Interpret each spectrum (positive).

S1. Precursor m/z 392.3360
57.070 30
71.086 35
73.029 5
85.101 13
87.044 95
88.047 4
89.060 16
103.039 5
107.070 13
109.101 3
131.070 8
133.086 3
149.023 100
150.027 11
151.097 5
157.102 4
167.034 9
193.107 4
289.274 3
The ion is C21H46NO5+. Estimated probability 0.98. It comes off at 5.2 min.
Assigned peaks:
- m/z 57.070 C4H9+
- m/z 71.086 C5H11+
- m/z 73.029 C3H5O2+
- m/z 85.101 C6H13+
- m/z 87.044 C4H7O2+
- m/z 103.039 C4H7O3+
- m/z 107.070 C4H11O3+
- m/z 131.070 C6H11O3+
- m/z 151.097 C6H15O4+
- m/z 157.102 C12H13+
- m/z 193.107 C8H17O5+

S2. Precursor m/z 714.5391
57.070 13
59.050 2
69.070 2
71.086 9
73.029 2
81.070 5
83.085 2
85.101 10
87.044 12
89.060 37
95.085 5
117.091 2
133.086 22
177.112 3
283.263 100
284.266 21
Likely formula C36H72O12 ([M+NH4]+, ion C36H76NO12+). This scan alone may not settle the call. Estimated probability 0.80. It comes off at 5.2 min.
Assigned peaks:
- m/z 57.070 C4H9+
- m/z 71.086 C5H11+
- m/z 81.070 C6H9+
- m/z 85.101 C6H13+
- m/z 87.044 C4H7O2+
- m/z 89.060 C4H9O2+
- m/z 95.085 C7H11+
- m/z 133.086 C6H13O3+
- m/z 283.263 C18H35O2+
Chance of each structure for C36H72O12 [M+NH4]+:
- CCCCCCCCCCCCCCCC(=O)OCCOCCOCCOCCOCCOCCOCCOCCOCCOCCO: 0.43
- other: 0.57

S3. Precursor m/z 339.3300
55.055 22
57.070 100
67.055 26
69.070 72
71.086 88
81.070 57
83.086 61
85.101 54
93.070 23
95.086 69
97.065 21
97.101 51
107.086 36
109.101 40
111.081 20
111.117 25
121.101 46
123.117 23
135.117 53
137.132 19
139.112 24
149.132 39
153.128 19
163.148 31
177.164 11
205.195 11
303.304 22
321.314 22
Fragments with one fitting formula: 137.132 C10H17+, 135.117 C10H15+, 123.117 C9H15+, 121.101 C9H13+, 111.117 C8H15+, 109.101 C8H13+, 107.086 C8H11+, 97.101 C7H13+, 95.086 C7H11+, 93.070 C7H9+, 85.101 C6H13+, 83.086 C6H11+, 81.070 C6H9+, 71.086 C5H11+, 69.070 C5H9+, 67.055 C5H7+, 57.070 C4H9+, 55.055 C4H7+. It comes off at 5.2 min.

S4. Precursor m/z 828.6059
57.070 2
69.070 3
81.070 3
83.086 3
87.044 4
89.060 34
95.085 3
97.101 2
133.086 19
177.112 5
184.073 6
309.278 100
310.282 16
Tentatively CCCCCCCCC=CCCCCCCCC(=O)OCCOCCOCCOCCOCCOCCOCCOCCOCCOCCOCCOCCO or a related isomer (C42H82O14, [M+NH4]+). Estimated probability 0.69. It comes off at 5.2 min.
Assigned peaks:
- m/z 87.044 C4H7O2+
- m/z 89.060 C4H9O2+
- m/z 133.086 C6H13O3+
- m/z 177.112 C8H17O4+
- m/z 309.278 C20H37O2+
Chance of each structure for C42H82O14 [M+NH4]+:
- CCCCCCCCC=CCCCCCCCC(=O)OCCOCCOCCOCCOCCOCCOCCOCCOCCOCCOCCOCCO: 0.69
- other: 0.31

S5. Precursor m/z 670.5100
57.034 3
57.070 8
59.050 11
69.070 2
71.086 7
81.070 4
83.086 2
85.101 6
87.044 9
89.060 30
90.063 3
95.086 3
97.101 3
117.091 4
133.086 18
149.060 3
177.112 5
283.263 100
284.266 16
[M+NH4]+ of C34H68O11; probably CCCCCCCCCCCCCCCC(=O)OCCOCCOCCOCCOCCOCCOCCOCCOCCO or a near isomer. Class: Fatty Acyls. Estimated probability 0.74. It comes off at 5.2 min.
Assigned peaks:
- m/z 57.070 C4H9+
- m/z 59.050 C3H7O+
- m/z 71.086 C5H11+
- m/z 85.101 C6H13+
- m/z 87.044 C4H7O2+
- m/z 89.060 C4H9O2+
- m/z 133.086 C6H13O3+
- m/z 177.112 C8H17O4+
- m/z 283.263 C18H35O2+
Chance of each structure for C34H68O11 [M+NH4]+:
- CCCCCCCCCCCCCCCC(=O)OCCOCCOCCOCCOCCOCCOCCOCCOCCO: 0.74
- other: 0.26

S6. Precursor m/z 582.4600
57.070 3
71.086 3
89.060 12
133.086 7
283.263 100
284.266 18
[M+NH4]+ of C30H60O9; probably CCCCCCCCCCCCCCCC(=O)OCCOCCOCCOCCOCCOCCOCCO or a near isomer. Class: Fatty Acyls. Estimated probability 0.74. It comes off at 5.2 min.
Assigned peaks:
- m/z 89.060 C4H9O2+
- m/z 133.086 C6H13O3+
- m/z 283.263 C18H35O2+
Chance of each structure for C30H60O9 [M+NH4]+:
- CCCCCCCCCCCCCCCC(=O)OCCOCCOCCOCCOCCOCCOCCO: 0.74
- other: 0.26

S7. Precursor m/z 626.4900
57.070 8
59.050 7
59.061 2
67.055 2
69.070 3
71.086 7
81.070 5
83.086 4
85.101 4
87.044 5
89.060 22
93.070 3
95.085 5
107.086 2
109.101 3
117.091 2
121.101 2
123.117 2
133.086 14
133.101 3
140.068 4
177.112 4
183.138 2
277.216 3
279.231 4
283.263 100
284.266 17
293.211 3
Fragments with one fitting formula: 89.060 C4H9O2+, 71.086 C5H11+, 59.050 C3H7O+, 57.070 C4H9+. It comes off at 5.3 min.

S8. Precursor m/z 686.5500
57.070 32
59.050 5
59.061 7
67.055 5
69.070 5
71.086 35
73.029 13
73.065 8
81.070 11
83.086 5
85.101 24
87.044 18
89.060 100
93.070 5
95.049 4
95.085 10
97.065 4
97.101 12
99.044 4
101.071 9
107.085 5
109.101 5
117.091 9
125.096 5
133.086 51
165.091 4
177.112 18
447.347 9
Fragments with one fitting formula: 107.085 C8H11+, 101.071 C4H9N2O+, 97.101 C7H13+, 95.085 C7H11+, 89.060 C4H9O2+, 87.044 C4H7O2+, 85.101 C6H13+, 81.070 C6H9+, 73.065 C4H9O+, 73.029 C3H5O2+, 71.086 C5H11+, 67.055 C5H7+, 59.061 C2H7N2+, 59.050 C3H7O+, 57.070 C4H9+. It comes off at 5.3 min.

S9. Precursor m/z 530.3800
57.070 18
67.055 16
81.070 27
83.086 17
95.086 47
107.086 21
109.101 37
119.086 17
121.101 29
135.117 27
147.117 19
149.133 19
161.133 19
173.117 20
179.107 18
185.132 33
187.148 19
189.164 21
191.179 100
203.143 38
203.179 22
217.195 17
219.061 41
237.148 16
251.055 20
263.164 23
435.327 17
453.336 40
Tentative composition C32H52NO5+. This scan alone may not settle the call. Estimated probability 0.69. It comes off at 5.3 min.
Assigned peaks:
- m/z 57.070 C4H9+
- m/z 67.055 C5H7+
- m/z 81.070 C6H9+
- m/z 83.086 C6H11+
- m/z 95.086 C7H11+
- m/z 107.086 C8H11+
- m/z 109.101 C8H13+
- m/z 119.086 C9H11+
- m/z 121.101 C9H13+
- m/z 135.117 C10H15+
- m/z 147.117 C11H15+
- m/z 149.133 C11H17+
- m/z 161.133 C12H17+
- m/z 173.117 C9H17O3+
- m/z 179.107 C11H15O2+
- m/z 185.132 C14H17+
- m/z 187.148 C14H19+
- m/z 189.164 C14H21+
- m/z 191.179 C14H23+
- m/z 203.143 C14H19O+
- m/z 203.179 C15H23+
- m/z 217.195 C16H25+
- m/z 237.148 C14H21O3+
- m/z 263.164 C16H23O3+
- m/z 435.327 C30H43O2+ (loss of C2H9NO3)
- m/z 453.336 C30H45O3+ (loss of C2H7NO2)

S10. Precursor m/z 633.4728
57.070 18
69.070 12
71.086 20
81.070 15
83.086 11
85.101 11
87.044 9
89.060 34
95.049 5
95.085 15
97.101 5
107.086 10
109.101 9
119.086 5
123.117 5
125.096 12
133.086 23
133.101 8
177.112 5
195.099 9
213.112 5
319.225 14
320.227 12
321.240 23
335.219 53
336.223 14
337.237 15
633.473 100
Likely formula C36H66O7 ([M+Na]+, ion C36H66NaO7+). Estimated probability 0.75. It comes off at 5.3 min.
Assigned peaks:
- m/z 57.070 C4H9+
- m/z 69.070 C5H9+
- m/z 71.086 C5H11+
- m/z 81.070 C6H9+
- m/z 83.086 C6H11+
- m/z 85.101 C6H13+
- m/z 87.044 C4H7O2+
- m/z 95.049 C6H7O+
- m/z 95.085 C7H11+
- m/z 97.101 C7H13+
- m/z 107.086 C8H11+
- m/z 109.101 C8H13+
- m/z 119.086 C9H11+
- m/z 123.117 C9H15+
- m/z 125.096 C8H13O+
- m/z 133.101 C10H13+
- m/z 195.099 C9H16NaO3+
- m/z 213.112 C11H17O4+
- m/z 319.225 C18H32NaO3+
- m/z 321.240 C18H34NaO3+
- m/z 335.219 C18H32NaO4+
- m/z 633.473 C36H66NaO7+ precursor

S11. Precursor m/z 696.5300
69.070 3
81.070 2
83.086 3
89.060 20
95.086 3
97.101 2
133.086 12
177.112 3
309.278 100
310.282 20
Tentatively CCCCCCCCC=CCCCCCCCC(=O)OCCOCCOCCOCCOCCOCCOCCOCCOCCO or a related isomer (C36H70O11, [M+NH4]+). Class: Fatty Acyls. Estimated probability 0.65. It comes off at 5.3 min.
Assigned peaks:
- m/z 89.060 C4H9O2+
- m/z 133.086 C6H13O3+
- m/z 309.278 C20H37O2+
Chance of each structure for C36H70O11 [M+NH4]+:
- CCCCCCCCC=CCCCCCCCC(=O)OCCOCCOCCOCCOCCOCCOCCOCCOCCO: 0.65
- other: 0.35

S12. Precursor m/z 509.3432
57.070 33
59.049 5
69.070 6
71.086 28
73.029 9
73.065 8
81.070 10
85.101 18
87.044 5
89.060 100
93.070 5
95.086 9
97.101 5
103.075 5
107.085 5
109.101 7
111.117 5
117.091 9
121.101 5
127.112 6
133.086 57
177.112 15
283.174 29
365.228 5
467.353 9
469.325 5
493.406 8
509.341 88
Tentative composition C27H50NaO7+. It comes off at 5.3 min.
Assigned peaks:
- m/z 57.070 C4H9+
- m/z 59.049 C3H7O+
- m/z 69.070 C5H9+
- m/z 71.086 C5H11+
- m/z 73.029 C3H5O2+
- m/z 73.065 C4H9O+
- m/z 81.070 C6H9+
- m/z 85.101 C6H13+
- m/z 87.044 C4H7O2+
- m/z 93.070 C7H9+
- m/z 95.086 C7H11+
- m/z 97.101 C7H13+
- m/z 103.075 C5H11O2+
- m/z 107.085 C8H11+
- m/z 109.101 C8H13+
- m/z 111.117 C8H15+
- m/z 117.091 C6H13O2+
- m/z 121.101 C9H13+
- m/z 127.112 C8H15O+
- m/z 283.174 C12H27O7+
- m/z 365.228 C19H34NaO5+
- m/z 509.341 C27H50NaO7+ precursor

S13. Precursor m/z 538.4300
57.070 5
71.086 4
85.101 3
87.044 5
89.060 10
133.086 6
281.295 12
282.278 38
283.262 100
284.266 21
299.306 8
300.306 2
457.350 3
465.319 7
Tentative composition C28H60NO8+. Estimated probability 0.62. It comes off at 5.3 min.
Assigned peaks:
- m/z 57.070 C4H9+
- m/z 87.044 C4H7O2+
- m/z 282.278 C18H36NO+
- m/z 283.262 C18H35O2+

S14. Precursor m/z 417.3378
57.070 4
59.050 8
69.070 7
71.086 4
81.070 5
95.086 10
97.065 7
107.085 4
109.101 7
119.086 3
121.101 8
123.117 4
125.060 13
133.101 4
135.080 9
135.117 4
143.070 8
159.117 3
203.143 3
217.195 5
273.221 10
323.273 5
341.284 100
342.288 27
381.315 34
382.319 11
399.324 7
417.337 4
Likely formula C27H44O3 ([M+H]+, ion C27H45O3+). Estimated probability 0.76. It comes off at 5.3 min.
Assigned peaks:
- m/z 57.070 C4H9+
- m/z 59.050 C3H7O+
- m/z 69.070 C5H9+
- m/z 71.086 C5H11+
- m/z 81.070 C6H9+
- m/z 95.086 C7H11+
- m/z 97.065 C6H9O+
- m/z 109.101 C8H13+
- m/z 121.101 C9H13+
- m/z 125.060 C7H9O2+
- m/z 135.080 C9H11O+
- m/z 135.117 C10H15+
- m/z 143.070 C7H11O3+
- m/z 217.195 C16H25+
- m/z 273.221 C19H29O+
- m/z 323.273 C24H35+ (loss of C3H10O3)
- m/z 341.284 C24H37O+ (loss of C3H8O2)
- m/z 381.315 C27H41O+ (loss of 2 H2O)
- m/z 399.324 C27H43O2+ (loss of H2O)
- m/z 417.337 C27H45O3+ precursor
Chance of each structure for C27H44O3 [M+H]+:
- Calcitriol, C=C1C(=CC=C2CCCC3(C)C2CCC3C(C)CCCC(C)(C)O)CC(O)CC1O: 0.11
- Paricalcitol, CC(C=CC(C)C(C)(C)O)C1CCC2C(=CC=C3CC(O)CC(O)C3)CCCC21C: 0.05
- C=C1CCC(O)C(O)C1=CC=C1CCCC2(C)C1CCC2C(C)CCCC(C)(C)O: 0.04
- Secalciferol, C=C1CCC(O)CC1=CC=C1CCCC2(C)C1CCC2C(C)CCC(O)C(C)(C)O: 0.03
- other: 0.77

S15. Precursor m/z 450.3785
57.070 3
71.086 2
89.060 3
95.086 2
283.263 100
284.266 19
The ion is C24H52NO6+. Some main peaks are unassigned, so the spectrum may be mixed. It comes off at 5.3 min.

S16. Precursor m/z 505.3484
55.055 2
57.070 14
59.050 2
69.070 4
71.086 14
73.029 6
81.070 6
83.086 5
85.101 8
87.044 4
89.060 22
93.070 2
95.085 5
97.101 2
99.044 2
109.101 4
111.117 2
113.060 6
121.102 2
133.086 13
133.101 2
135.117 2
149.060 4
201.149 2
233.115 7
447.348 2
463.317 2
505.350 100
Tentative composition C30H49O6+. This scan alone may not settle the call. Estimated probability 0.77. It comes off at 5.3 min.
Assigned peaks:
- m/z 55.055 C4H7+
- m/z 57.070 C4H9+
- m/z 59.050 C3H7O+
- m/z 69.070 C5H9+
- m/z 71.086 C5H11+
- m/z 73.029 C3H5O2+
- m/z 81.070 C6H9+
- m/z 83.086 C6H11+
- m/z 85.101 C6H13+
- m/z 87.044 C4H7O2+
- m/z 93.070 C7H9+
- m/z 95.085 C7H11+
- m/z 97.101 C7H13+
- m/z 99.044 C5H7O2+
- m/z 109.101 C8H13+
- m/z 111.117 C8H15+
- m/z 113.060 C6H9O2+
- m/z 121.102 C9H13+
- m/z 133.101 C10H13+
- m/z 135.117 C10H15+
- m/z 149.060 C9H9O2+
- m/z 201.149 C11H21O3+
- m/z 447.348 C28H47O4+ (loss of C2H2O2)
- m/z 505.350 C30H49O6+ precursor

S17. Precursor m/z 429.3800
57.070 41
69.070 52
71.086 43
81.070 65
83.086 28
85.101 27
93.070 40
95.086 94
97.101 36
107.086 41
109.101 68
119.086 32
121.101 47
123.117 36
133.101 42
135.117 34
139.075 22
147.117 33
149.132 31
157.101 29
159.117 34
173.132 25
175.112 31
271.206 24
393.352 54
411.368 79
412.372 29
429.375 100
Ranked ion formulas (unconfirmed): C23H49N4O3+ (score 0.33, explains 95%). Fragments with one fitting formula: 173.132 C13H17+, 159.117 C12H15+, 157.101 C12H13+, 149.132 C11H17+, 147.117 C11H15+, 135.117 C10H15+, 133.101 C10H13+, 123.117 C9H15+, 121.101 C9H13+, 119.086 C9H11+, 109.101 C8H13+, 107.086 C8H11+, 97.101 C7H13+, 95.086 C7H11+, 93.070 C7H9+, 85.101 C6H13+, 83.086 C6H11+, 81.070 C6H9+, 71.086 C5H11+, 69.070 C5H9+, 57.070 C4H9+. It comes off at 5.3 min.

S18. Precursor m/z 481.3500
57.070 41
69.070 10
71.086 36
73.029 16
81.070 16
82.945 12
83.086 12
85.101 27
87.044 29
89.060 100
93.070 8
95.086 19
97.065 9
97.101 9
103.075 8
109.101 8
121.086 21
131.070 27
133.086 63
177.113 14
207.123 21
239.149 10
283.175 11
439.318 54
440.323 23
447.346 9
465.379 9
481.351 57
Fragments with one fitting formula: 121.086 C5H13O3+, 109.101 C8H13+, 97.101 C7H13+, 95.086 C7H11+, 93.070 C7H9+, 89.060 C4H9O2+, 87.044 C4H7O2+, 85.101 C6H13+, 83.086 C6H11+, 81.070 C6H9+, 73.029 C3H5O2+, 71.086 C5H11+, 69.070 C5H9+, 57.070 C4H9+. It comes off at 5.3 min.

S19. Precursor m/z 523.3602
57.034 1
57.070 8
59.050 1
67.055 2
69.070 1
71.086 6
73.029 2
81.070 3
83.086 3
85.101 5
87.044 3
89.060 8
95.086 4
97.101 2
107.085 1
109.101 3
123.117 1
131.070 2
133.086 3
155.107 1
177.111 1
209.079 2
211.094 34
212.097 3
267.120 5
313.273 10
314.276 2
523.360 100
Tentative composition C28H52NaO7+. It comes off at 5.3 min.
Assigned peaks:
- m/z 57.070 C4H9+
- m/z 67.055 C5H7+
- m/z 69.070 C5H9+
- m/z 71.086 C5H11+
- m/z 73.029 C3H5O2+
- m/z 81.070 C6H9+
- m/z 83.086 C6H11+
- m/z 85.101 C6H13+
- m/z 87.044 C4H7O2+
- m/z 95.086 C7H11+
- m/z 97.101 C7H13+
- m/z 109.101 C8H13+
- m/z 123.117 C9H15+
- m/z 131.070 C6H11O3+
- m/z 209.079 C9H14NaO4+
- m/z 211.094 C9H16NaO4+
- m/z 267.120 C12H20NaO5+
- m/z 313.273 C19H37O3+
- m/z 523.360 C28H52NaO7+ precursor

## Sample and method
Source: Homo sapiens
Mass spectrometer: Q Exactive
Time: day 4
Method: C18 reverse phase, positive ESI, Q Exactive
Extract: ethanol-water (9:1)
Material: oral cavity swab
